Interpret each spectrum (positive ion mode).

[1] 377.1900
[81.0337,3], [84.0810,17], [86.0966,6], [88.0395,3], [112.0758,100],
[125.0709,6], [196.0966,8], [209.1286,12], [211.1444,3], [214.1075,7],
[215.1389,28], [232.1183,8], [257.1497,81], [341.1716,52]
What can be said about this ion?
Ion C16H29N2O8+, likely [M+H]+ of C16H28N2O8; structure open. RT = 5.3 min.
Peak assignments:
- 341.1716: C16H25N2O6+ loss of 2 H2O
- 257.1497: C12H21N2O4+
- 232.1183: C10H18NO5+
- 215.1389: C10H19N2O3+
- 214.1075: C10H16NO4+
- 209.1286: C11H17N2O2+
- 196.0966: C10H14NO3+
- 125.0709: C6H9N2O+
- 112.0758: C6H10NO+
- 86.0966: C5H12N+
- 84.0810: C5H10N+

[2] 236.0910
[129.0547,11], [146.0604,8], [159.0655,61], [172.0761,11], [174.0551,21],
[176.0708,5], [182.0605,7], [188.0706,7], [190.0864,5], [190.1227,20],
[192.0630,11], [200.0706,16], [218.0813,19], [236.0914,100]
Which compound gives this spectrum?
Ion C12H14NO4+, likely [M+H]+ of C12H13NO4; structure open. RT = 5.3 min.
Peak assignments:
- 236.0914: C12H14NO4+ precursor
- 218.0813: C12H12NO3+ loss of H2O
- 200.0706: C12H10NO2+ loss of 2 H2O
- 190.0864: C11H12NO2+ loss of CH2O2
- 188.0706: C11H10NO2+ loss of CH4O2
- 182.0605: C12H8NO+ loss of 3 H2O
- 176.0708: C10H10NO2+ loss of C2H4O2
- 174.0551: C10H8NO2+ loss of C2H6O2
- 172.0761: C11H10NO+ loss of CH2O2 + H2O
- 159.0655: C7H11O4+ loss of C5H3N
- 146.0604: C9H8NO+ loss of C3H6O3
- 129.0547: C6H9O3+

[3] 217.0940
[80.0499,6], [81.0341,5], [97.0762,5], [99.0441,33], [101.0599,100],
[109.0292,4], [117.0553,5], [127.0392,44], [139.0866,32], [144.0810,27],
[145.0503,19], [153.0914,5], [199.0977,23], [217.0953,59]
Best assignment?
Ion C10H14N2NaO2+, likely [M+Na]+ of C10H14N2O2; structure open. This ion alone may not settle the call. RT = 5.4 min.
Peak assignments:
- 217.0953: C10H14N2NaO2+ precursor
- 153.0914: C9H13O2+ loss of CHN2Na
- 145.0503: C7H8NNaO+•
- 144.0810: C10H10N+ loss of H4NNaO2
- 139.0866: C7H11N2O+ loss of C3H3NaO
- 127.0392: C7H6NNa+•
- 101.0599: C5H9O2+
- 99.0441: C5H7O2+
- 97.0762: C5H9N2+
- 81.0341: C5H5O+
- 80.0499: C5H6N+

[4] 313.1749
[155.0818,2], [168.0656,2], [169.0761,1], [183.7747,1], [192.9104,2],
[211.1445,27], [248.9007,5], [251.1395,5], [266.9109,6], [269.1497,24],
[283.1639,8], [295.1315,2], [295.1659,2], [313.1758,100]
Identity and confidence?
Candidate ion formulas, none certain: C15H25N2O5+ (score 0.74, explains 69%). If right, neutral C15H24N2O5, [M+H]+. Assuming C15H25N2O5+: assigned ions: 295.1659 C15H23N2O4+, 283.1639 C14H23N2O4+, 269.1497 C13H21N2O4+, 251.1395 C13H19N2O3+, 211.1445 C11H19N2O2+, 169.0761 C11H9N2+, 168.0656 C8H10NO3+, 155.0818 C7H11N2O2+. Mass differences fit CH2O to 283.1639. RT = 5.4 min

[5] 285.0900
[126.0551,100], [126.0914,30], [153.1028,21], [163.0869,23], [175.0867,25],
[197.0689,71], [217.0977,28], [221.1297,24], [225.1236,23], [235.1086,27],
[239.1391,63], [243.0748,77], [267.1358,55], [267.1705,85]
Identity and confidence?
Fragments with one fitting formula: 153.1028 C8H13N2O+, 126.0551 C6H8NO2+. RT = 5.5 min

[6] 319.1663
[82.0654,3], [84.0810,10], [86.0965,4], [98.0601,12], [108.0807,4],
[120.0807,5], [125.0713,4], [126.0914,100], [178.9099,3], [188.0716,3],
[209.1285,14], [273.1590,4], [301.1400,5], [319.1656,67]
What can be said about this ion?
Ion formula probably C17H23N2O4+. RT = 5.5 min.
Peak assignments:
- 319.1656: C17H23N2O4+ precursor
- 209.1285: C11H17N2O2+
- 126.0914: C7H12NO+
- 120.0807: C8H10N+
- 98.0601: C5H8NO+
- 86.0965: C5H12N+
- 84.0810: C5H10N+

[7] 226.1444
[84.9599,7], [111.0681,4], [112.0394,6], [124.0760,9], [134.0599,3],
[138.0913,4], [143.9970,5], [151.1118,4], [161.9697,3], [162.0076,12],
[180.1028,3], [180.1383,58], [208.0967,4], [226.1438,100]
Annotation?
Ion C12H20NO3+, likely [M+H]+ of C12H19NO3; structure open. Class: Carboxylic acids and derivatives. RT = 5.6 min.
Peak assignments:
- 226.1438: C12H20NO3+ precursor
- 180.1383: C11H18NO+ loss of CH2O2
- 180.1028: C10H14NO2+ loss of C2H6O
- 151.1118: C10H15O+ loss of C2H5NO2
- 138.0913: C8H12NO+ loss of C4H8O2
- 124.0760: C7H10NO+
- 112.0394: C5H6NO2+

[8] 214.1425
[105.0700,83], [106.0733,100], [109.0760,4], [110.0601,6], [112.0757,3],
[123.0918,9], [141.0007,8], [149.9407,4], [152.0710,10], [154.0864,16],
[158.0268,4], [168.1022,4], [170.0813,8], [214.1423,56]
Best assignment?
No confident match or formula. RT = 5.6 min

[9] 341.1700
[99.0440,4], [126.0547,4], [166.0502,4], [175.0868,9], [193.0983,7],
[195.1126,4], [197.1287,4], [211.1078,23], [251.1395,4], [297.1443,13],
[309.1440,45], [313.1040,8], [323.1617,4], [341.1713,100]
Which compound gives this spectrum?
Ion formula probably C16H25N2O6+. RT = 5.6 min.
Peak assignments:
- 341.1713: C16H25N2O6+ precursor
- 323.1617: C16H23N2O5+ loss of H2O
- 309.1440: C15H21N2O5+ loss of CH4O
- 297.1443: C14H21N2O5+ loss of C2H4O
- 251.1395: C13H19N2O3+ loss of C3H6O3
- 211.1078: C10H15N2O3+
- 197.1287: C10H17N2O2+
- 195.1126: C10H15N2O2+
- 193.0983: C10H13N2O2+
- 175.0868: C10H11N2O+
- 166.0502: C8H8NO3+
- 126.0547: C6H8NO2+
- 99.0440: C5H7O2+
Ranked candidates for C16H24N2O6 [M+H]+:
- CCOC(=O)N1CCC2(CC1)OC(=O)C(C)=C2C(=O)NCCOC, p=0.14
- none of these, p=0.86

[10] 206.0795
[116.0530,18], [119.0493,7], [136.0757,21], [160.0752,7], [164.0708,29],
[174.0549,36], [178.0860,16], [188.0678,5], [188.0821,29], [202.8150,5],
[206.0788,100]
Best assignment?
The ion is C9H13NNaO3+. This ion alone may not settle the call. RT = 5.6 min

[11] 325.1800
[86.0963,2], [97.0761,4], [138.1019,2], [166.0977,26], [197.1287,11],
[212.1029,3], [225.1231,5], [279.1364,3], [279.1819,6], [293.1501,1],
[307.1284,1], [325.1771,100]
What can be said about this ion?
Fragments with one fitting formula: 138.1019 C7H12N3+, 97.0761 C5H9N2+, 86.0963 C5H12N+. RT = 5.7 min

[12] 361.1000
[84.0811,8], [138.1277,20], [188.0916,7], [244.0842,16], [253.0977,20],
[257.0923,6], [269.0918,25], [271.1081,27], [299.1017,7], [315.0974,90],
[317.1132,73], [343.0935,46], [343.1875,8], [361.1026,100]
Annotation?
Fragments with one fitting formula: 138.1277 C9H16N+, 84.0811 C5H10N+. RT = 5.8 min

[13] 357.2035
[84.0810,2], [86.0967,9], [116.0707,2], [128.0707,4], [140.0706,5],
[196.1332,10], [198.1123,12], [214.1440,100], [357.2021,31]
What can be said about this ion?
Candidate ion formulas, none certain: C17H29N2O6+ (score 0.74, explains 91%). If right, neutral C17H28N2O6, [M+H]+. Assuming C17H29N2O6+: main product ions: 214.1440 C11H20NO3+, 198.1123 C10H16NO3+, 196.1332 C11H18NO2+, 140.0706 C7H10NO2+, 128.0707 C6H10NO2+, 86.0967 C5H12N+. RT = 5.9 min

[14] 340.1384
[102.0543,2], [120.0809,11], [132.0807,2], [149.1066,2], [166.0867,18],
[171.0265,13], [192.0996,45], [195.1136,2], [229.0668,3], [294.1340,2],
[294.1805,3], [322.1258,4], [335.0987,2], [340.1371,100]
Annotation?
Candidate ion formulas, none certain: C14H23NNaO7+ (score 0.20, explains 70%). Fragments with one fitting formula: 132.0807 C9H10N+, 120.0809 C8H10N+, 102.0543 C4H8NO2+. RT = 5.9 min

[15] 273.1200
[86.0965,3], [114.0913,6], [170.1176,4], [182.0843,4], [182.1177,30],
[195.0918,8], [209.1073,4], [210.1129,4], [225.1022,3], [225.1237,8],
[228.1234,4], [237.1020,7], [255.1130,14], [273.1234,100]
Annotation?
Fragments with one fitting formula: 86.0965 C5H12N+. RT = 5.9 min

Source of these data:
Organism or sample type: Fusarium culmorum and Serratia plymuthica
Instrument: Q-Exactive
Preparation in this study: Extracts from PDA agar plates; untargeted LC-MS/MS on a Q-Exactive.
This injection: treatment: co-culture interaction zone; medium: PDA agar
Data set: Fusarium - Serratia Interaction
Keywords: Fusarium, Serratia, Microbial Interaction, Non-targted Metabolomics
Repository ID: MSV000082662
